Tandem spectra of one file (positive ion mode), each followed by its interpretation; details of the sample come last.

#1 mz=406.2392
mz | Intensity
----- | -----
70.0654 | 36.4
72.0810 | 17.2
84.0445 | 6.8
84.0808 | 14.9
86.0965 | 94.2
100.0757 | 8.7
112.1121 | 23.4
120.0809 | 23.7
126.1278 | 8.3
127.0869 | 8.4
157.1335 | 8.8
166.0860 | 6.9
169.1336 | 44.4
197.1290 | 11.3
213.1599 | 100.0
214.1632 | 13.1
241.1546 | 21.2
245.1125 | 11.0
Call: By mass alone: 126.1278 C8H16N+, 120.0809 C8H10N+, 112.1121 C7H14N+, 86.0965 C5H12N+, 84.0808 C5H10N+, 84.0445 C4H6NO+, 72.0810 C4H10N+, 70.0654 C4H8N+. Possible markers: 120.0809 (phenylalanine immonium), 86.0965 (leucine or isoleucine immonium), 70.0654 (proline immonium). Observed at 3.0 min.

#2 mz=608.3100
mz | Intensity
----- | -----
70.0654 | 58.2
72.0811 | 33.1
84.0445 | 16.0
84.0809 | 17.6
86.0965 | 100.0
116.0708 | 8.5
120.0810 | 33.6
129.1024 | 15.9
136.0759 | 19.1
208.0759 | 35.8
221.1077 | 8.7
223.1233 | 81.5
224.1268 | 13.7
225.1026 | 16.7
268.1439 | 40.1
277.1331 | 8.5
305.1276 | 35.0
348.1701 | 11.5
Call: Tentative composition C33H43N4O7+. The selected precursor is its M+1 isotope peak. (p = 0.63). Observed at 3.0 min.

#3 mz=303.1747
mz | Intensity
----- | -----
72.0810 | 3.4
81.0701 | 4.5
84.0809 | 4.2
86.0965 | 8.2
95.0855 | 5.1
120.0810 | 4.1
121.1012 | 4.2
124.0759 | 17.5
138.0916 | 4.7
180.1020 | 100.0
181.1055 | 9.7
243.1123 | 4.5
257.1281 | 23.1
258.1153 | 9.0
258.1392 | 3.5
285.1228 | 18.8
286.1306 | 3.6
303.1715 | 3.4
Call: By mass alone: 95.0855 C7H11+, 86.0965 C5H12N+. Observed at 3.1 min.

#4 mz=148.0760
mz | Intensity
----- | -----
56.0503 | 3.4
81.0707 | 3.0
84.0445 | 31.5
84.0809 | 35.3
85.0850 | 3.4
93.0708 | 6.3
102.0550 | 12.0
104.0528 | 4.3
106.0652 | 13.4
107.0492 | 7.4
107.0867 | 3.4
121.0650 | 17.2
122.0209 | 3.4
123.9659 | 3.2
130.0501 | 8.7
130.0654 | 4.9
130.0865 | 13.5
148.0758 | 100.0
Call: Likely formula C9H9NO ([M+H]+, ion C9H10NO+). (p = 0.73). Observed at 3.2 min.
Assigned peaks: 56.0503 = C3H6N+ (loss of C6H4O) | 81.0707 = C6H9+ (loss of C3HNO) | 84.0445 = C4H6NO+ (loss of C5H4) | 93.0708 = C7H9+ (loss of C2HNO) | 106.0652 = C7H8N+ (loss of C2H2O) | 107.0492 = C7H7O+ (loss of C2H3N) | 121.0650 = C8H9O+ (loss of HCN) | 130.0654 = C9H8N+ (loss of H2O) | 148.0758 = C9H10NO+ (precursor)

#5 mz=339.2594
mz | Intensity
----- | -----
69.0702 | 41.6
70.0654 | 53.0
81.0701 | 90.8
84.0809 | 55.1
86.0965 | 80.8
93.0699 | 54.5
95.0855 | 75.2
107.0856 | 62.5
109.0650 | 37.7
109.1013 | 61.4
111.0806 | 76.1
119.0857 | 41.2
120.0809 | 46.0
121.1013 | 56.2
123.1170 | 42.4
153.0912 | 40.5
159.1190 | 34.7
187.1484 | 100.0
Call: By mass alone: 123.1170 C9H15+, 120.0809 C8H10N+, 119.0857 C9H11+, 109.1013 C8H13+, 107.0856 C8H11+, 95.0855 C7H11+, 93.0699 C7H9+, 86.0965 C5H12N+, 84.0809 C5H10N+, 81.0701 C6H9+, 70.0654 C4H8N+, 69.0702 C5H9+. Possible markers: 120.0809 (phenylalanine immonium), 86.0965 (leucine or isoleucine immonium), 84.0809 (lysine or pipecolate immonium). Observed at 3.2 min.

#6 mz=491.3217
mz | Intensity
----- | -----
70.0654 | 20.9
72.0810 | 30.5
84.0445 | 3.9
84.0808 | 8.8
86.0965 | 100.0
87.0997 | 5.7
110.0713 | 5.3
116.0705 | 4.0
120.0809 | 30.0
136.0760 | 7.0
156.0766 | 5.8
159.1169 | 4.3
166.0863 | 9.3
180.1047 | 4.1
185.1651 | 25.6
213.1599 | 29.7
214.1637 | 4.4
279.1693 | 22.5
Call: Tentatively CC(C)CC(N)C(=O)NC(CC(C)C)C(=O)NC(C(=O)NC(Cc1ccccc1)C(=O)O)C(C)C or a related isomer (C26H42N4O5, [M+H]+). (p = 0.53). Observed at 3.2 min.
Assigned peaks: 70.0654 = C4H8N+ | 72.0810 = C4H10N+ | 84.0808 = C5H10N+ | 86.0965 = C5H12N+ | 110.0713 = C5H8N3+ | 120.0809 = C8H10N+ | 136.0760 = C8H10NO+ | 156.0766 = C6H10N3O2+ | 159.1169 = C12H15+ | 166.0863 = C9H12NO2+ | 185.1651 = C10H21N2O+ | 213.1599 = C11H21N2O2+ | 279.1693 = C15H23N2O3+

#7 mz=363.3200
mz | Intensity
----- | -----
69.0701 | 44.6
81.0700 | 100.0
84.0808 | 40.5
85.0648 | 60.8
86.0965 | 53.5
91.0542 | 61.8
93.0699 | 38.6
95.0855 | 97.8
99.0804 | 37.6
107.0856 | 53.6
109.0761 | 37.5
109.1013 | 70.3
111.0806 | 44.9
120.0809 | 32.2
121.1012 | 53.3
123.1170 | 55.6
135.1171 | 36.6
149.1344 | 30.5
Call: By mass alone: 135.1171 C10H15+, 123.1170 C9H15+, 120.0809 C8H10N+, 109.1013 C8H13+, 109.0761 C6H9N2+, 107.0856 C8H11+, 95.0855 C7H11+, 93.0699 C7H9+, 91.0542 C7H7+, 86.0965 C5H12N+, 84.0808 C5H10N+, 81.0700 C6H9+, 69.0701 C5H9+. Possible markers: 120.0809 (phenylalanine immonium), 91.0542 (benzyl or tropylium), 86.0965 (leucine or isoleucine immonium). Tentative formulas, best first: C19H43N2O4+ (96% of fragment height). Observed at 3.4 min.

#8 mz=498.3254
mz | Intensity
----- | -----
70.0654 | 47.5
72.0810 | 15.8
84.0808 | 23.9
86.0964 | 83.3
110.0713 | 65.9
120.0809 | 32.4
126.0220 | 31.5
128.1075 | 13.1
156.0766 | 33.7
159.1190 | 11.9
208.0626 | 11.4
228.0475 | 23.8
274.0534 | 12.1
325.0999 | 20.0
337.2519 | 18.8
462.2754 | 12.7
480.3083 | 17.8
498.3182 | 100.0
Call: By mass alone: 120.0809 C8H10N+, 86.0964 C5H12N+, 84.0808 C5H10N+, 72.0810 C4H10N+, 70.0654 C4H8N+. Possible markers: 120.0809 (phenylalanine immonium), 86.0964 (leucine or isoleucine immonium), 84.0808 (lysine or pipecolate immonium). Observed at 3.4 min.

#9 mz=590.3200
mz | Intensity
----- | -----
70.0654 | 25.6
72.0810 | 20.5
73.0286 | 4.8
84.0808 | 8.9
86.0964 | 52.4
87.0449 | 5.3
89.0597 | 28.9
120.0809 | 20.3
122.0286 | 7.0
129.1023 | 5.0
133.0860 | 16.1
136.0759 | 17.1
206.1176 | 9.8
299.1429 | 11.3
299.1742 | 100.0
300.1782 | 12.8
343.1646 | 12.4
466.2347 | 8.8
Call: By mass alone: 120.0809 C8H10N+, 89.0597 C4H9O2+, 87.0449 C4H7O2+, 86.0964 C5H12N+, 84.0808 C5H10N+, 72.0810 C4H10N+, 70.0654 C4H8N+. Possible markers: 120.0809 (phenylalanine immonium), 89.0597 (polyethylene glycol unit), 86.0964 (leucine or isoleucine immonium). Observed at 3.4 min.

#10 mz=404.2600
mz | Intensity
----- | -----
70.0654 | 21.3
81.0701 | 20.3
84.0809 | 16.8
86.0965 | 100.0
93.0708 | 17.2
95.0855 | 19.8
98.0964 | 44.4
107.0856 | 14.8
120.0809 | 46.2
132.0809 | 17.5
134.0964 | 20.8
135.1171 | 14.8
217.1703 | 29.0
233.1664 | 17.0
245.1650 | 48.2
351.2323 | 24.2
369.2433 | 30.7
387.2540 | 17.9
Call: By mass alone: 135.1171 C10H15+, 134.0964 C9H12N+, 132.0809 C9H10N+, 120.0809 C8H10N+, 107.0856 C8H11+, 98.0964 C6H12N+, 95.0855 C7H11+, 93.0708 C7H9+, 86.0965 C5H12N+, 84.0809 C5H10N+, 81.0701 C6H9+, 70.0654 C4H8N+. Possible markers: 120.0809 (phenylalanine immonium), 86.0965 (leucine or isoleucine immonium), 84.0809 (lysine or pipecolate immonium). Observed at 3.4 min.

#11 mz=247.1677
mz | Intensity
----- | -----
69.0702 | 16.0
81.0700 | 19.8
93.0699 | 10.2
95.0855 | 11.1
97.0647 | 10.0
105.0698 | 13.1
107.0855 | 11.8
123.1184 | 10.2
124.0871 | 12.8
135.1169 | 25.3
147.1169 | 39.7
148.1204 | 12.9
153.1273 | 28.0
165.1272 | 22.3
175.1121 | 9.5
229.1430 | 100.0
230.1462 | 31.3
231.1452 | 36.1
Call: Ion formula C16H23O2+; adduct and structure open. (p = 0.98). Observed at 3.6 min.
Assigned peaks: 69.0702 = C5H9+ | 81.0700 = C6H9+ | 93.0699 = C7H9+ | 95.0855 = C7H11+ | 97.0647 = C6H9O+ | 105.0698 = C8H9+ | 107.0855 = C8H11+ | 123.1184 = C9H15+ | 135.1169 = C10H15+ | 147.1169 = C11H15+ | 153.1273 = C10H17O+ (loss of C6H6O) | 165.1272 = C11H17O+ (loss of C5H6O) | 175.1121 = C12H15O+ (loss of C4H8O)

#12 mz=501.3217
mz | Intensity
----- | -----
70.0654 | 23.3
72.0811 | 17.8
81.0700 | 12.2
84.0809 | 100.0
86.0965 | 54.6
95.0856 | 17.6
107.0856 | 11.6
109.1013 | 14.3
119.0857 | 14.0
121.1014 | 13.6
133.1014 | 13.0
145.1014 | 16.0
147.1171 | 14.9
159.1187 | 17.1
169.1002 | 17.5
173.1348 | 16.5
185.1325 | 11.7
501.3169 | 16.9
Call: By mass alone: 147.1171 C11H15+, 145.1014 C11H13+, 133.1014 C10H13+, 119.0857 C9H11+, 109.1013 C8H13+, 107.0856 C8H11+, 95.0856 C7H11+, 86.0965 C5H12N+, 84.0809 C5H10N+, 81.0700 C6H9+, 72.0811 C4H10N+, 70.0654 C4H8N+. Possible markers: 86.0965 (leucine or isoleucine immonium), 84.0809 (lysine or pipecolate immonium), 70.0654 (proline immonium). Observed at 3.6 min.

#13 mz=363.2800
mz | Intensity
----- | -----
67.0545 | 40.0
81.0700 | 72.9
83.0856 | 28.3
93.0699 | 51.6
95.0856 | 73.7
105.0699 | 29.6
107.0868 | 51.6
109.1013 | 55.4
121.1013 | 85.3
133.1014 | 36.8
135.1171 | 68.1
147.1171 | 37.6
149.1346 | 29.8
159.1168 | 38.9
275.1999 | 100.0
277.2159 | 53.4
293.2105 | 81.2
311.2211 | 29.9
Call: By mass alone: 159.1168 C12H15+, 147.1171 C11H15+, 135.1171 C10H15+, 133.1014 C10H13+, 109.1013 C8H13+, 107.0868 C8H11+, 105.0699 C8H9+, 95.0856 C7H11+, 93.0699 C7H9+, 83.0856 C6H11+, 81.0700 C6H9+, 67.0545 C5H7+. Observed at 3.6 min.

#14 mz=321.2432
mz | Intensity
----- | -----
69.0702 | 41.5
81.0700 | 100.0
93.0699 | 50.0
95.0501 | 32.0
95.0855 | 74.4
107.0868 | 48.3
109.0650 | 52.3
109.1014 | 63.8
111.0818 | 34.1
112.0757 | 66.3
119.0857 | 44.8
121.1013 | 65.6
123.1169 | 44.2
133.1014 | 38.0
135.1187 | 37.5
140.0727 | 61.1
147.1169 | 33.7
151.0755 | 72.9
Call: By mass alone: 147.1169 C11H15+, 133.1014 C10H13+, 123.1169 C9H15+, 119.0857 C9H11+, 111.0818 C7H11O+, 109.1014 C8H13+, 107.0868 C8H11+, 95.0855 C7H11+, 95.0501 C6H7O+, 93.0699 C7H9+, 81.0700 C6H9+, 69.0702 C5H9+. Observed at 3.8 min.

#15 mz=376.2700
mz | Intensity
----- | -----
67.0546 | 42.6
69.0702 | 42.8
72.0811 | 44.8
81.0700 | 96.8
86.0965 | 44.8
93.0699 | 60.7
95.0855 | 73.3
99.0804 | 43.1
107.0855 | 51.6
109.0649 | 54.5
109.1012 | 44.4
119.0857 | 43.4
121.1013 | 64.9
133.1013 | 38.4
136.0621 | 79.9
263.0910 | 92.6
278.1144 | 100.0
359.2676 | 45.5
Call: Ion formula C19H38NO6+; adduct and structure open. A better scan would help confirm this. (p = 0.92). Observed at 3.8 min.
Assigned peaks: 67.0546 = C5H7+ | 69.0702 = C5H9+ | 81.0700 = C6H9+ | 93.0699 = C7H9+ | 95.0855 = C7H11+ | 99.0804 = C6H11O+ | 107.0855 = C8H11+ | 109.0649 = C7H9O+ | 109.1012 = C8H13+ | 119.0857 = C9H11+ | 133.1013 = C10H13+

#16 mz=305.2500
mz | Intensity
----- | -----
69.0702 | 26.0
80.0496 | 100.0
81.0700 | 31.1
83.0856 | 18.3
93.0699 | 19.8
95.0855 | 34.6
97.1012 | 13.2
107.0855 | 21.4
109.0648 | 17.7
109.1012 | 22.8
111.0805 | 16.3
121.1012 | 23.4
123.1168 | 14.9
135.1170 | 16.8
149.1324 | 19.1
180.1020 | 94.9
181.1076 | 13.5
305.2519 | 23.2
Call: Tentative composition C20H33O2+. (p = 0.80). Observed at 3.8 min.
Assigned peaks: 69.0702 = C5H9+ | 81.0700 = C6H9+ | 83.0856 = C6H11+ | 93.0699 = C7H9+ | 95.0855 = C7H11+ | 97.1012 = C7H13+ | 107.0855 = C8H11+ | 109.0648 = C7H9O+ | 109.1012 = C8H13+ | 111.0805 = C7H11O+ | 123.1168 = C9H15+ | 135.1170 = C10H15+ | 149.1324 = C11H17+

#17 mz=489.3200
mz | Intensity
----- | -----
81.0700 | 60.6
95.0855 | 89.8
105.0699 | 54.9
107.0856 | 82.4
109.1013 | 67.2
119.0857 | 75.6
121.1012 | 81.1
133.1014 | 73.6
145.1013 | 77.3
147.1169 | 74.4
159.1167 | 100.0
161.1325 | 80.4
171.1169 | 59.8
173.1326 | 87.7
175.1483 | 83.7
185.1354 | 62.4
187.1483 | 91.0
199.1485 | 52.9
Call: By mass alone: 173.1326 C13H17+, 161.1325 C12H17+, 159.1167 C12H15+, 147.1169 C11H15+, 145.1013 C11H13+, 133.1014 C10H13+, 119.0857 C9H11+, 109.1013 C8H13+, 107.0856 C8H11+, 105.0699 C8H9+, 95.0855 C7H11+, 81.0700 C6H9+. Observed at 3.8 min.

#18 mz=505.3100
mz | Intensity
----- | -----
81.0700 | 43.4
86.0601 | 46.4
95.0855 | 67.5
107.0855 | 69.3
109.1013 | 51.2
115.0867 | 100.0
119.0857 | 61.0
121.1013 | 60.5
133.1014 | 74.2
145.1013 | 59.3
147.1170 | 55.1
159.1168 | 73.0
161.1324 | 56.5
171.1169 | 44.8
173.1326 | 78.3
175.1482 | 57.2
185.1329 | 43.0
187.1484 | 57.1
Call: By mass alone: 173.1326 C13H17+, 161.1324 C12H17+, 159.1168 C12H15+, 147.1170 C11H15+, 145.1013 C11H13+, 133.1014 C10H13+, 119.0857 C9H11+, 115.0867 C5H11N2O+, 109.1013 C8H13+, 107.0855 C8H11+, 95.0855 C7H11+, 86.0601 C4H8NO+, 81.0700 C6H9+. Tentative formulas, best first: C28H45N2O4S+ (96% of fragment height). Observed at 4.0 min.

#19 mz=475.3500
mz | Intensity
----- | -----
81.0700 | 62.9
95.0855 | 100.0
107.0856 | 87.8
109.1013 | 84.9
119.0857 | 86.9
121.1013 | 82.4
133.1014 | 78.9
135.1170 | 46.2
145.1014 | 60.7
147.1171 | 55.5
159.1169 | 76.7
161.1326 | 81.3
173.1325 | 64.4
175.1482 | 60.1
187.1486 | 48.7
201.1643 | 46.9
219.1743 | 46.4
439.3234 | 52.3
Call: By mass alone: 161.1326 C12H17+, 159.1169 C12H15+, 147.1171 C11H15+, 145.1014 C11H13+, 135.1170 C10H15+, 133.1014 C10H13+, 119.0857 C9H11+, 109.1013 C8H13+, 107.0856 C8H11+, 95.0855 C7H11+, 81.0700 C6H9+. Observed at 4.2 min.

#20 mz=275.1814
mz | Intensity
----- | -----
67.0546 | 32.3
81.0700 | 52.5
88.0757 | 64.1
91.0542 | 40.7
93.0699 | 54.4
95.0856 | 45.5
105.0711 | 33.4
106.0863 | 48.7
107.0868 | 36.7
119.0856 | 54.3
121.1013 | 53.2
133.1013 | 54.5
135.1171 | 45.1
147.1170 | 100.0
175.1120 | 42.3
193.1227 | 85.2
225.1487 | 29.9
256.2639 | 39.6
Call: By mass alone: 147.1170 C11H15+, 135.1171 C10H15+, 133.1013 C10H13+, 119.0856 C9H11+, 106.0863 C4H12NO2+, 95.0856 C7H11+, 93.0699 C7H9+, 91.0542 C7H7+, 81.0700 C6H9+, 67.0546 C5H7+. Possible markers: 91.0542 (benzyl or tropylium). Observed at 4.3 min.

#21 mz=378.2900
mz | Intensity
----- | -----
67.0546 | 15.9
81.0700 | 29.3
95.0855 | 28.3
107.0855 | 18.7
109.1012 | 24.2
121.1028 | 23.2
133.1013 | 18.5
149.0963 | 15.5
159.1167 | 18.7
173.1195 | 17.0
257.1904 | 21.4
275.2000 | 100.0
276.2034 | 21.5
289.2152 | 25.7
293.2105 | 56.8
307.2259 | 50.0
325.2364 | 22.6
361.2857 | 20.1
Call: By mass alone: 133.1013 C10H13+, 109.1012 C8H13+, 107.0855 C8H11+, 95.0855 C7H11+, 81.0700 C6H9+, 67.0546 C5H7+. Observed at 4.3 min.

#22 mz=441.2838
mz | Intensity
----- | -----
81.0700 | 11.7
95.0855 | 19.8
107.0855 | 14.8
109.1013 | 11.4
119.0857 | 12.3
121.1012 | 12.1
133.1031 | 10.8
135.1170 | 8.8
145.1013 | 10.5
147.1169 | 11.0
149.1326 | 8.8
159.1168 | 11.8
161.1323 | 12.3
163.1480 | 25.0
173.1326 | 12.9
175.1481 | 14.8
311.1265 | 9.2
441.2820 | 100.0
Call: By mass alone: 173.1326 C13H17+, 159.1168 C12H15+, 149.1326 C11H17+, 147.1169 C11H15+, 145.1013 C11H13+, 135.1170 C10H15+, 119.0857 C9H11+, 109.1013 C8H13+, 107.0855 C8H11+, 95.0855 C7H11+, 81.0700 C6H9+. Observed at 4.4 min.

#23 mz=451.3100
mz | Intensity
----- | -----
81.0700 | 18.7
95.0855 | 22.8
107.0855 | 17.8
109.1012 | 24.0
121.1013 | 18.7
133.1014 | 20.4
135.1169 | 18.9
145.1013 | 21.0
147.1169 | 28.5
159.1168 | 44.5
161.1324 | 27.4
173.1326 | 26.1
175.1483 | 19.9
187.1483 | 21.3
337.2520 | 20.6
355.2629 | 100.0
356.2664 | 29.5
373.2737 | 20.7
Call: By mass alone: 173.1326 C13H17+, 159.1168 C12H15+, 147.1169 C11H15+, 145.1013 C11H13+, 135.1169 C10H15+, 133.1014 C10H13+, 109.1012 C8H13+, 107.0855 C8H11+, 95.0855 C7H11+, 81.0700 C6H9+. Observed at 4.4 min.

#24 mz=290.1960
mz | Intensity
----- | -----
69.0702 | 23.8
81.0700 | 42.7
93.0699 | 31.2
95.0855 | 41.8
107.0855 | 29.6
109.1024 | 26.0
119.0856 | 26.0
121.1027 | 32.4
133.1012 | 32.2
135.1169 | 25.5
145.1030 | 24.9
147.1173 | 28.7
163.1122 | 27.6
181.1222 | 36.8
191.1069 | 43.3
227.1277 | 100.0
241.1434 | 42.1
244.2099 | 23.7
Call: Tentative formulas, best first: C14H28NO5+ (91% of fragment height). Under C14H28NO5+: fragments: 241.1434 C13H21O4+, 227.1277 C12H19O4+, 191.1069 C12H15O2+, 181.1222 C11H17O2+, 163.1122 C11H15O+, 147.1173 C11H15+, 135.1169 C10H15+, 133.1012 C10H13+, 119.0856 C9H11+, 109.1024 C8H13+, 107.0855 C8H11+, 95.0855 C7H11+, 93.0699 C7H9+, 81.0700 C6H9+, 69.0702 C5H9+. Observed at 4.6 min.

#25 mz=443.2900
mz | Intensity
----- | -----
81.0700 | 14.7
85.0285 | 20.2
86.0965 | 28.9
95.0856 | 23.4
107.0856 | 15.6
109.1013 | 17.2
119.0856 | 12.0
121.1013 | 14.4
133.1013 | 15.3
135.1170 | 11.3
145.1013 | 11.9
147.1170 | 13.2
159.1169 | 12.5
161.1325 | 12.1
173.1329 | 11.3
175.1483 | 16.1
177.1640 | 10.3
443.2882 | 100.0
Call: By mass alone: 173.1329 C13H17+, 161.1325 C12H17+, 159.1169 C12H15+, 147.1170 C11H15+, 145.1013 C11H13+, 135.1170 C10H15+, 133.1013 C10H13+, 119.0856 C9H11+, 109.1013 C8H13+, 107.0856 C8H11+, 95.0856 C7H11+, 86.0965 C5H12N+, 85.0285 C4H5O2+, 81.0700 C6H9+. Possible markers: 86.0965 (leucine or isoleucine immonium). Tentative formulas, best first: C26H39N2O4+ (100% of fragment height). Observed at 4.7 min.

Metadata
Organism: Mus musculus
Instrument: Q Exactive
Run details: time: age 10 weeks; genotype: Ldlr knockout; method: RPLC positive mode Q Exactive; medium: high-fat diet; material: feces; treatment: air (control); health: healthy
Project: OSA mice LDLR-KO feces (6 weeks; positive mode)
